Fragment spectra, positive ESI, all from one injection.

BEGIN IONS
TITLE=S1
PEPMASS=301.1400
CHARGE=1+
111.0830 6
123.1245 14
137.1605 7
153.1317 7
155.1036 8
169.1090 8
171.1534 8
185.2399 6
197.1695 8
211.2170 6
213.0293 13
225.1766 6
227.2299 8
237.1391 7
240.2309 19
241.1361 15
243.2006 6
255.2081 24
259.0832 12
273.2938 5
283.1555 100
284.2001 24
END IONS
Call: Tentative composition C16H22NaO4+. A better scan would help confirm this. Some main peaks are unassigned, so the spectrum may be mixed. Observed at 632 s.

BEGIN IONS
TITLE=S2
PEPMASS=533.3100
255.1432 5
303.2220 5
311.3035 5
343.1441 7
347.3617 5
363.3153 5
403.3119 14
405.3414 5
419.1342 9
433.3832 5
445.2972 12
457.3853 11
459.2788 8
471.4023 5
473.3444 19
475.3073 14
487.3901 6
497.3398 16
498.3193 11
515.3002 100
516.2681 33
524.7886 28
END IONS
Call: Neutral losses: H2O to 515.3002. Assigned ions: 515.3002 C30H43O7+, 475.3073 C28H43O6+, 255.1432 C10H23O7+. Tentative composition C30H45O8+. Observed at 586 s.

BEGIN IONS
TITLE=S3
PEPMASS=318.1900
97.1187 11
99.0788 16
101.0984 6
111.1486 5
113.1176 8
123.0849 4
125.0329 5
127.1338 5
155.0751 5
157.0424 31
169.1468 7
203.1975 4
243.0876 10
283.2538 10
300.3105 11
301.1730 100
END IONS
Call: The ion is C15H28NO6+. A better scan would help confirm this. Some main peaks are unassigned, so the spectrum may be mixed. Observed at 585 s.

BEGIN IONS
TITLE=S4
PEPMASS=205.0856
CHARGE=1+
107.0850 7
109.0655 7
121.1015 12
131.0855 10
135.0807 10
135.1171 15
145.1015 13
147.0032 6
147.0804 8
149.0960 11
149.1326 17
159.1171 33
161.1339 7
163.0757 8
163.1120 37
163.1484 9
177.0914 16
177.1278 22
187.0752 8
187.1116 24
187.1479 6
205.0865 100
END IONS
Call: Neutral losses: H2O to 187.0752, CO to 177.0914, C2H2O to 163.0757, C2H2O3 to 131.0855. Tentative composition C12H13O3+. A better scan would help confirm this. Observed at 580 s.

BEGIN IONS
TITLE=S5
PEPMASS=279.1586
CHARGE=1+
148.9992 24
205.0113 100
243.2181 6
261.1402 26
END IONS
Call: The ion is C16H23O4+. A better scan would help confirm this. Some main peaks are unassigned, so the spectrum may be mixed. Observed at 572 s.

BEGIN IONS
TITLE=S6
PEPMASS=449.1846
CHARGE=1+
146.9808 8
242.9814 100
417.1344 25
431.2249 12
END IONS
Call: Tentative formulas, best first: C21H29N4O5S+ (score 0.08, explains 58%). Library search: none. Observed at 582 s.

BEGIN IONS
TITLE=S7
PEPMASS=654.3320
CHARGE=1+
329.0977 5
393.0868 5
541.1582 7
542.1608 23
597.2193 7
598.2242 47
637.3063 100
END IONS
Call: Neutral losses: NH3 to 637.3063. Tentative composition C33H54NO8P2+. This spectrum alone may not be enough to confirm it. Observed at 588 s.
Possible structures for C33H50O8P2 [M+NH4]+ (probability): CC(C)(C)c1ccc(OP2(=O)OCC3(CO2)COP(=O)(Oc2ccc(C(C)(C)C)cc2C(C)(C)C)OC3)c(C(C)(C)C)c1: 25%; none of these: 75%

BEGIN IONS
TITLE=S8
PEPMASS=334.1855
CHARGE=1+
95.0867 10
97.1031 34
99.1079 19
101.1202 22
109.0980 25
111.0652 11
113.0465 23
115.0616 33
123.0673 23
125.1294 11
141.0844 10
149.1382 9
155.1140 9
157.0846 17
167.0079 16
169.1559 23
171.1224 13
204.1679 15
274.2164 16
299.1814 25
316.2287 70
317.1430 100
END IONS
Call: Tentative composition C15H28NO7+. This spectrum alone may not be enough to confirm it. Some main peaks are unassigned, so the spectrum may be mixed. Observed at 580 s.

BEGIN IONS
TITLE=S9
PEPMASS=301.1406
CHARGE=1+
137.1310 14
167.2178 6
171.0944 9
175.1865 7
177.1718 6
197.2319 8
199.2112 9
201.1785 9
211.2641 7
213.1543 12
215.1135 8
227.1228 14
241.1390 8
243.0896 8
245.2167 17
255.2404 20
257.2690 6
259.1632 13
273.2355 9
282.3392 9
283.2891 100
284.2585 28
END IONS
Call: Tentative composition C16H22NaO4+. A better scan would help confirm this. Some main peaks are unassigned, so the spectrum may be mixed. Observed at 570 s.

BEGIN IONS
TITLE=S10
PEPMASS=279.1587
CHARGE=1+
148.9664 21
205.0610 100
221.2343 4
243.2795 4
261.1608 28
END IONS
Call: The ion is C16H23O4+. A better scan would help confirm this. Some main peaks are unassigned, so the spectrum may be mixed. Observed at 619 s.

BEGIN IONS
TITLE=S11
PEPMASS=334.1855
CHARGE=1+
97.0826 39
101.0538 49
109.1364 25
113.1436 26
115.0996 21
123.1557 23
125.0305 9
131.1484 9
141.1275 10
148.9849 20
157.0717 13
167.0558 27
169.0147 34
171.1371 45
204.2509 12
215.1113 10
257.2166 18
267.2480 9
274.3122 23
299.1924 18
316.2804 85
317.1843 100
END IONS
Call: The ion is C15H28NO7+. A better scan would help confirm this. Some main peaks are unassigned, so the spectrum may be mixed. Observed at 602 s.

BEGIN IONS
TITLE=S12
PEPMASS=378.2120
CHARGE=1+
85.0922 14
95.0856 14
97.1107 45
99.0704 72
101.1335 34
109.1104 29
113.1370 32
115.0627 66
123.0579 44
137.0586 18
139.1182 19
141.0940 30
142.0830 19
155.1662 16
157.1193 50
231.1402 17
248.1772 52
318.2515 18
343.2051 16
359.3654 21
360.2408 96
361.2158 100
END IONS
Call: By mass alone: 95.0856 C7H11+. No formula scored well. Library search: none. Observed at 597 s.

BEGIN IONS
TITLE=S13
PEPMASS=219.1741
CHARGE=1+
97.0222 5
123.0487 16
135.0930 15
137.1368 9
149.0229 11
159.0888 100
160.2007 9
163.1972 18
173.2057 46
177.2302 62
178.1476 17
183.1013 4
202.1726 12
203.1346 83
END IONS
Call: Tentative composition C15H23O+. A better scan would help confirm this. Some main peaks are unassigned, so the spectrum may be mixed. Observed at 564 s.

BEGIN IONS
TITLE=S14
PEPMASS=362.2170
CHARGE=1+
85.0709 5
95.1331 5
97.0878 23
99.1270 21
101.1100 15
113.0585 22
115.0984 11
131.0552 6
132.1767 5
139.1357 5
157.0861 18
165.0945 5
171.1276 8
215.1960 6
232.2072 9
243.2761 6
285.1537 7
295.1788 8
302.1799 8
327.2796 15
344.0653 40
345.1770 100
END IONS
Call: The ion is C17H32NO7+. A better scan would help confirm this. Observed at 620 s.

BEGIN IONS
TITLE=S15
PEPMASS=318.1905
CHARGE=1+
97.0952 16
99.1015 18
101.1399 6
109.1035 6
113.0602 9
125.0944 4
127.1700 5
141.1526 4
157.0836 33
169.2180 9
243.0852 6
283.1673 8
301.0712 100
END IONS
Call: The ion is C15H28NO6+. A better scan would help confirm this. Some main peaks are unassigned, so the spectrum may be mixed. Observed at 605 s.

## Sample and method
Organism: Homo sapiens
Acquired on: LTQ Orbitrap Velos
Preparation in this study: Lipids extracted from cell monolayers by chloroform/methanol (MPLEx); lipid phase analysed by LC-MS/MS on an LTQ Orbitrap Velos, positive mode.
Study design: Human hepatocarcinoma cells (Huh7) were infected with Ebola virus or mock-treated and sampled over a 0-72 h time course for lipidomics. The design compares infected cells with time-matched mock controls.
Treatment: Ebola virus infection
Method: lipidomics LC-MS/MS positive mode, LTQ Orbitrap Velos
Time: 8 h
Extract: chloroform/methanol lipid phase (MPLEx)
Material: hepatocarcinoma cell line cells
Title: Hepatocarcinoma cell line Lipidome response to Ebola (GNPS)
